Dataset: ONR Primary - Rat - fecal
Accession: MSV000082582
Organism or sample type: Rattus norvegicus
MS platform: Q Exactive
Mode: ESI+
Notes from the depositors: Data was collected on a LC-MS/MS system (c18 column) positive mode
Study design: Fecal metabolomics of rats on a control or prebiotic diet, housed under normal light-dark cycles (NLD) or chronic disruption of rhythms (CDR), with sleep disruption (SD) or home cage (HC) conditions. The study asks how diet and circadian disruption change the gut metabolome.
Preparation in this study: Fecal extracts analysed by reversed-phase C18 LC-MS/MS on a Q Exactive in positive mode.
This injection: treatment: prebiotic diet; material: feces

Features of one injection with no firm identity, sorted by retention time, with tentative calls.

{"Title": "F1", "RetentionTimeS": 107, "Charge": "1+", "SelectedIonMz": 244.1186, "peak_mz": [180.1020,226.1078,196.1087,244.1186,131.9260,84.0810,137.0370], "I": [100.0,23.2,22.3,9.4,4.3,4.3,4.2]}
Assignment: Ion C11H18NO5+, likely [M+H]+ of C11H17NO5; structure open. Confidence 0.75.
Peak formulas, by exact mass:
- 244.1186 = precursor
- 226.1078 = C11H16NO4+ (H2O lost)
- 180.1020 = C10H14NO2+ (CH2O2 + H2O lost)
- 84.0810 = C5H10N+

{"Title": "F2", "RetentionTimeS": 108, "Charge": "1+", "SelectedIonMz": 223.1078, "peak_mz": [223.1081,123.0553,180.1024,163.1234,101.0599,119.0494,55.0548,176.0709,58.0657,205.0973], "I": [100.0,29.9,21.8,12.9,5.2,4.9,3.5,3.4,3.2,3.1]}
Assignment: Likely 5-(3-carbamoylpyridin-1-ium-1-yl)pentanoic acid, NC(=O)c1ccc[n+](CCCCC(=O)O)c1 (C11H15N2O3, [M]+). Confidence 0.71.
Chance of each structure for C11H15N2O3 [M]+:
- 5-(3-carbamoylpyridin-1-ium-1-yl)pentanoic acid, NC(=O)c1ccc[n+](CCCCC(=O)O)c1: 71%
- other: 29%
Peak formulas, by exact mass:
- 223.1081 = precursor
- 205.0973 = C11H13N2O2+ (H2O lost)
- 180.1024 = C10H14NO2+ (HNCO lost)
- 176.0709 = C10H10NO2+ (CH5NO lost)
- 123.0553 = C6H7N2O+
- 119.0494 = C8H7O+
- 101.0599 = C5H9O2+
- 58.0657 = C3H8N+
- 55.0548 = C4H7+

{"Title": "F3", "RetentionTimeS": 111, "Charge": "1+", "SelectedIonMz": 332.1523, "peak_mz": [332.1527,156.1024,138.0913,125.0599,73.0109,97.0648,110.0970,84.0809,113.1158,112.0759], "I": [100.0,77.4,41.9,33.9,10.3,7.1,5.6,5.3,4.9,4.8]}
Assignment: Ion formula probably C15H26NO5S+. Confidence 0.71.
Peak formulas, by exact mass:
- 332.1527 = precursor
- 156.1024 = C8H14NO2+
- 138.0913 = C8H12NO+
- 125.0599 = C7H9O2+
- 112.0759 = C6H10NO+
- 110.0970 = C7H12N+
- 97.0648 = C6H9O+
- 84.0809 = C5H10N+
- 73.0109 = C3H5S+

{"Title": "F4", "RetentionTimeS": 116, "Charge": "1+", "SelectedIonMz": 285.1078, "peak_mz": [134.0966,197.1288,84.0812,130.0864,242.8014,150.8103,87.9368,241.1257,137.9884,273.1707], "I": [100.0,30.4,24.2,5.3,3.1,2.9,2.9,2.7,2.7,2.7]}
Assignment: Tentative formulas, best first: C12H17N2O6+, score 0.81. If right, neutral C12H16N2O6, [M+H]+. If C12H17N2O6+: fragment formulas: 197.1288 C10H17N2O2+, 134.0966 C9H12N+, 130.0864 C6H12NO2+, 84.0812 C5H10N+. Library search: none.

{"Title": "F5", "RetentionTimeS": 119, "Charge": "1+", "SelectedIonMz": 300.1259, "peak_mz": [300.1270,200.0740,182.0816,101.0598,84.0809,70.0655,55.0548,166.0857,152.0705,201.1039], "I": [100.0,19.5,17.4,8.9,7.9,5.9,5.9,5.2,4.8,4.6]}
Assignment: Low-mass fragments fit 101.0598 C5H9O2+, 84.0809 C5H10N+, 70.0655 C4H8N+, 55.0548 C4H7+. Tentative formulas, best first: C14H22NO4S+, score 0.47. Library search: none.

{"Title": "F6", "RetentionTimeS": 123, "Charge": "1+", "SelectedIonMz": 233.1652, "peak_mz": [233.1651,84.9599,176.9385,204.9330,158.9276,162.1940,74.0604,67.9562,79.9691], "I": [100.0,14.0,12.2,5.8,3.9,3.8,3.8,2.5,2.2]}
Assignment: Ion formula probably C14H21N2O+. Another ion of the same compound would help confirm this.

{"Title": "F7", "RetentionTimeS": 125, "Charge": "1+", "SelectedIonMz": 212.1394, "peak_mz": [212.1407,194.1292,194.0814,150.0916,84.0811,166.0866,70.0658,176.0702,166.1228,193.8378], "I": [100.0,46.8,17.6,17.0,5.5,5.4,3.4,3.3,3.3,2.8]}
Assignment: Ion formula probably C10H18N3O2+. Confidence 0.83.
Peak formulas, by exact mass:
- 212.1407 = precursor
- 194.1292 = C10H16N3O+ (H2O lost)
- 166.0866 = C9H12NO2+ (CH6N2 lost)
- 150.0916 = C9H12NO+ (CH6N2O lost)
- 84.0811 = C5H10N+
- 70.0658 = C4H8N+

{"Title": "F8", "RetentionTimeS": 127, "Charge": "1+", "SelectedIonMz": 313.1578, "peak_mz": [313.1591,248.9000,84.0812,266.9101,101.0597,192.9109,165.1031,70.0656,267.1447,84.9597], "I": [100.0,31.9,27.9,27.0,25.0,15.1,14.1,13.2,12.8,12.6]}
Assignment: Low-mass fragments fit 165.1031 C9H13N2O+, 101.0597 C5H9O2+, 84.0812 C5H10N+, 70.0656 C4H8N+. Formula: undetermined. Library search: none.

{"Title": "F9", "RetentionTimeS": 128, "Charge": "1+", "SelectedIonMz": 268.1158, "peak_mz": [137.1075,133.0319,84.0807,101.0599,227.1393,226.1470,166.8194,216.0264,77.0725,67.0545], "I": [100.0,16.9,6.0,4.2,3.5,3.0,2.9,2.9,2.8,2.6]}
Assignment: Low-mass fragments fit 137.1075 C8H13N2+, 84.0807 C5H10N+. Formula: undetermined. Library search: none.

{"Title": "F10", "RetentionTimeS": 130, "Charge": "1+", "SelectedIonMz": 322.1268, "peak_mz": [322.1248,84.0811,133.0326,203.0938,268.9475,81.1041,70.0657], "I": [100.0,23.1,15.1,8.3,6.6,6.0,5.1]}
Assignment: Low-mass fragments fit 84.0811 C5H10N+, 70.0657 C4H8N+. Tentative formulas, best first: C17H21FNO2S+, score 0.09. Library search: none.

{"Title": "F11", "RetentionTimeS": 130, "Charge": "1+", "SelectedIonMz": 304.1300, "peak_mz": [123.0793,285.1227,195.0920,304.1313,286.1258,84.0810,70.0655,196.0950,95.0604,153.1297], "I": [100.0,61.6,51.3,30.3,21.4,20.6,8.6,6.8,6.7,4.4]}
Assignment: Low-mass fragments fit 95.0604 C5H7N2+, 84.0810 C5H10N+, 70.0655 C4H8N+. Formula: undetermined. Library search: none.

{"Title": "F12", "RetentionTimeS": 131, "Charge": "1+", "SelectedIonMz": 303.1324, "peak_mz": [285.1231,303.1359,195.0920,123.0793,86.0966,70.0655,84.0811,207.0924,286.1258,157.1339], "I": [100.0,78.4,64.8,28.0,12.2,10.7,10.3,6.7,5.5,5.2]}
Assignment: Ion C16H19N2O4+, likely [M+H]+ of C16H18N2O4; structure open. A better scan would help confirm this. Confidence 0.77.
Chance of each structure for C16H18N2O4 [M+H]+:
- Aspergillspin B, OCC(O)C(O)CC(O)c1nccc2c1[nH]c1ccccc12: 38%
- other: 62%
Peak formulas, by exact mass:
- 303.1359 = precursor
- 285.1231 = C16H17N2O3+ (H2O lost)
- 207.0924 = C14H11N2+ (C2H8O4 lost)
- 195.0920 = C13H11N2+
- 86.0966 = C5H12N+
- 84.0811 = C5H10N+
- 70.0655 = C4H8N+

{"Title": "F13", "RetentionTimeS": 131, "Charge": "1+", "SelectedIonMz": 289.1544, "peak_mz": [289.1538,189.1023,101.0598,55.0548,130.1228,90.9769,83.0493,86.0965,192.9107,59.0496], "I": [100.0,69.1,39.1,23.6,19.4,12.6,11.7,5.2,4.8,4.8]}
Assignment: Ion formula probably C16H21N2O3+. This spectrum alone may not be enough to confirm it. Confidence 0.68.
Peak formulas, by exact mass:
- 289.1538 = precursor
- 189.1023 = C11H13N2O+
- 130.1228 = C7H16NO+
- 101.0598 = C5H9O2+
- 86.0965 = C5H12N+
- 83.0493 = C5H7O+
- 59.0496 = C3H7O+
- 55.0548 = C4H7+

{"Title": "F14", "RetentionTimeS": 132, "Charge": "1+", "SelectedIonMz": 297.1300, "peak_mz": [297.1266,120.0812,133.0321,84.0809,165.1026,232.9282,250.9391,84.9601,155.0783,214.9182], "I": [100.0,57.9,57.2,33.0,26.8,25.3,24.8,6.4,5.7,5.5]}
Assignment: Low-mass fragments fit 84.0809 C5H10N+. Formula: undetermined. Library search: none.

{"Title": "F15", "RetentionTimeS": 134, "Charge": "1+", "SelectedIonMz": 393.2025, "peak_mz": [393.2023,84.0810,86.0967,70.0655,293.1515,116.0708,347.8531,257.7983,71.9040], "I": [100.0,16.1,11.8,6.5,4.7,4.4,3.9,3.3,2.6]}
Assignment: Low-mass fragments fit 116.0708 C5H10NO2+, 86.0967 C5H12N+, 84.0810 C5H10N+, 70.0655 C4H8N+. Formula: undetermined. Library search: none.

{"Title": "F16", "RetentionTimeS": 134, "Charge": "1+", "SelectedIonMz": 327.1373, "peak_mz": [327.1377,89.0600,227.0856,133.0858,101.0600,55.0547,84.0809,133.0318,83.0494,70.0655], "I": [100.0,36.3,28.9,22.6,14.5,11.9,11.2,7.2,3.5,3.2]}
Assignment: Tentative formulas, best first: C15H23N2O4S+, score 0.84. If right, neutral C15H22N2O4S, [M+H]+. If C15H23N2O4S+: fragments: 227.0856 C10H15N2O2S+, 133.0318 C5H9O2S+, 101.0600 C5H9O2+, 84.0809 C5H10N+, 83.0494 C5H7O+, 70.0655 C4H8N+, 55.0547 C4H7+. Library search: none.

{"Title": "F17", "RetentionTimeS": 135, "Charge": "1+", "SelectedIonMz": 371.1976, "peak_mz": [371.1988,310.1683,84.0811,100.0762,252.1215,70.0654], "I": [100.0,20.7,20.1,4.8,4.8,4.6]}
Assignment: Low-mass fragments fit 100.0762 C5H10NO+, 84.0811 C5H10N+, 70.0654 C4H8N+. Formula: undetermined. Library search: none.

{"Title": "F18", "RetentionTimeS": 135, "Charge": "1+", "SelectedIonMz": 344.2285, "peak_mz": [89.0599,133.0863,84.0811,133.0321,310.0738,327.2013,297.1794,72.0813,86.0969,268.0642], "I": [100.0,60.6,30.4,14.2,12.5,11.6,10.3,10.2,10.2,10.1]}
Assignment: Ion formula probably C14H34NO8+. Confidence 0.57.
Peak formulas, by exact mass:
- 327.2013 = C14H31O8+ (NH3 lost)
- 133.0863 = C6H13O3+
- 89.0599 = C4H9O2+

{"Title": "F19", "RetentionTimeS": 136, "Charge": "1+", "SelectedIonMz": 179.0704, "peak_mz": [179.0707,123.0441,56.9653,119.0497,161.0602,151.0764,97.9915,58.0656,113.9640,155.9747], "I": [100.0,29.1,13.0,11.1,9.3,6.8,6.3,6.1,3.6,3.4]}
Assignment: Ion C10H11O3+, likely [M+H]+ of C10H10O3; structure open. Confidence 0.75.
Chance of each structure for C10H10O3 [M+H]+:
- 5,6-dihydroxy-2-methyl-2,3-dihydroinden-1-one, CC1Cc2cc(O)c(O)cc2C1=O: 9%
- Coniferyl aldehyde, COc1cc(C=CC=O)ccc1O: 5%
- other: 86%
Peak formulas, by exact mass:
- 179.0707 = precursor
- 161.0602 = C10H9O2+ (H2O lost)
- 151.0764 = C9H11O2+ (CO lost)
- 123.0441 = C7H7O2+ (C3H4O lost)
- 119.0497 = C8H7O+ (C2H4O2 lost)

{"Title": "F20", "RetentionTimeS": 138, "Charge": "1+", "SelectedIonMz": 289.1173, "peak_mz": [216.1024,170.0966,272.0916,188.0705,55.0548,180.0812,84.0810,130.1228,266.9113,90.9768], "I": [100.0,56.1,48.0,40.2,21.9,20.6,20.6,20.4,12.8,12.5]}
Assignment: Ion C15H17N2O4+, likely [M+H]+ of C15H16N2O4; structure open. Confidence 0.86.
Chance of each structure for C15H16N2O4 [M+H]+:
- O=C(O)CCC1NC(C(=O)O)Cc2c1[nH]c1ccccc21: 26%
- other: 74%
Peak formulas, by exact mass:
- 272.0916 = C15H14NO4+ (NH3 lost)
- 216.1024 = C13H14NO2+ (C2H3NO2 lost)
- 188.0705 = C11H10NO2+
- 180.0812 = C13H10N+
- 170.0966 = C12H12N+
- 84.0810 = C5H10N+
- 55.0548 = C4H7+

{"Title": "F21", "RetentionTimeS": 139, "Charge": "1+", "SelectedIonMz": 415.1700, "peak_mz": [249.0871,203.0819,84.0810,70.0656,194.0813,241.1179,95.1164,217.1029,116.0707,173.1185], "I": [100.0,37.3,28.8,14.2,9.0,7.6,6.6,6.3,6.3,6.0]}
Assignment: Low-mass fragments fit 116.0707 C5H10NO2+, 84.0810 C5H10N+, 70.0656 C4H8N+. Tentative formulas, best first: C18H27N2O9+, score 0.24. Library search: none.

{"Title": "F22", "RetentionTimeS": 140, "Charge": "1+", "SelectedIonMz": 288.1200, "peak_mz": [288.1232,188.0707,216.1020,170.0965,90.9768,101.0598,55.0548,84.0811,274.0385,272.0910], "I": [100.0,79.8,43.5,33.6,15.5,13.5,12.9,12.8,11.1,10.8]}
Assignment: Low-mass fragments fit 101.0598 C5H9O2+, 84.0811 C5H10N+, 55.0548 C4H7+. Formula: undetermined. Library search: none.

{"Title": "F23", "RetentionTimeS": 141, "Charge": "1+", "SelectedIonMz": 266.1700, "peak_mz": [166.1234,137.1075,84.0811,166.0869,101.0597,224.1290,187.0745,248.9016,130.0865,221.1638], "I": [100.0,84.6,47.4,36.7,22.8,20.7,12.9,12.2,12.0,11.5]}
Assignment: Low-mass fragments fit 137.1075 C8H13N2+, 130.0865 C6H12NO2+, 101.0597 C5H9O2+, 84.0811 C5H10N+. Formula: undetermined. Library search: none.

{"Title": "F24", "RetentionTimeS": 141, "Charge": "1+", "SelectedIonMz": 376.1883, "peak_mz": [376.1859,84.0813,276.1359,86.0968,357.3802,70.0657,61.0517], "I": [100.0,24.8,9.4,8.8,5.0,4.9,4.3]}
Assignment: Low-mass fragments fit 86.0968 C5H12N+, 84.0813 C5H10N+, 70.0657 C4H8N+. Tentative formulas, best first: C17H31NO6P+, score 0.09. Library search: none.

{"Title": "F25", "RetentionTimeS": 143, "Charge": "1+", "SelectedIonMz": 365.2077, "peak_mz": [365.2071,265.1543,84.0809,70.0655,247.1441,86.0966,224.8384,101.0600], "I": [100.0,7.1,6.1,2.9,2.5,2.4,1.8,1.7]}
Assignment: Low-mass fragments fit 101.0600 C5H9O2+, 86.0966 C5H12N+, 84.0809 C5H10N+, 70.0655 C4H8N+. Tentative formulas, best first: C19H29N2O5+, score 0.30. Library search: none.

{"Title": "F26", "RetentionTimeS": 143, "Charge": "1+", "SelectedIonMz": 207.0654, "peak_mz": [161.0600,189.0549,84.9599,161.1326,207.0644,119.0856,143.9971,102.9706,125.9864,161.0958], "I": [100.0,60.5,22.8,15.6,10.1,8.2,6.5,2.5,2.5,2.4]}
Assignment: Ion C11H11O4+, likely [M+H]+ of C11H10O4; structure open. Confidence 0.86.
Peak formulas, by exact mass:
- 207.0644 = precursor
- 189.0549 = C11H9O3+ (H2O lost)
- 161.0600 = C10H9O2+ (CH2O2 lost)
- 119.0856 = C9H11+ (C2O4 lost)

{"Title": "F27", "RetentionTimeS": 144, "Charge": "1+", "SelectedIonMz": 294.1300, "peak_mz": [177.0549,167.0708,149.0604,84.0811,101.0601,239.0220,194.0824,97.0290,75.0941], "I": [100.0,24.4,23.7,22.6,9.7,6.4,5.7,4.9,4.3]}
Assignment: Low-mass fragments fit 101.0601 C5H9O2+, 84.0811 C5H10N+. Formula: undetermined. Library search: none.

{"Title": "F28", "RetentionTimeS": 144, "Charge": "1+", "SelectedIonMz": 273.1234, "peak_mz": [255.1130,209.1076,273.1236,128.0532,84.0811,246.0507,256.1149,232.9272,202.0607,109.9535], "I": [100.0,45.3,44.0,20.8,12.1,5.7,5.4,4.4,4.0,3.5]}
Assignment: Ion C15H17N2O3+, likely [M+H]+ of C15H16N2O3; structure open. Confidence 0.77.
Peak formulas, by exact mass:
- 273.1236 = precursor
- 255.1130 = C15H15N2O2+ (H2O lost)
- 209.1076 = C14H13N2+ (CH2O2 + H2O lost)
- 84.0811 = C5H10N+

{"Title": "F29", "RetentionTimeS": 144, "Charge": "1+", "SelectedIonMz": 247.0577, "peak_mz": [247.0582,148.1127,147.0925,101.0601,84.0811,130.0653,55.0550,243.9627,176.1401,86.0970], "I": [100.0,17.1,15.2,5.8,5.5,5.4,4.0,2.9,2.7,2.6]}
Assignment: Low-mass fragments fit 101.0601 C5H9O2+, 86.0970 C5H12N+, 84.0811 C5H10N+, 55.0550 C4H7+. Formula: undetermined. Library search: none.

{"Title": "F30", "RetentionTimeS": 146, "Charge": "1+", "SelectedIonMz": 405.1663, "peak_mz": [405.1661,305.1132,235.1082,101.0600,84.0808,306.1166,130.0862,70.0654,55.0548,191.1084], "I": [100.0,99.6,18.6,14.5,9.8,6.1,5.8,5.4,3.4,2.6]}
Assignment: Low-mass fragments fit 130.0862 C6H12NO2+, 101.0600 C5H9O2+, 84.0808 C5H10N+, 70.0654 C4H8N+. Formula: undetermined. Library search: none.
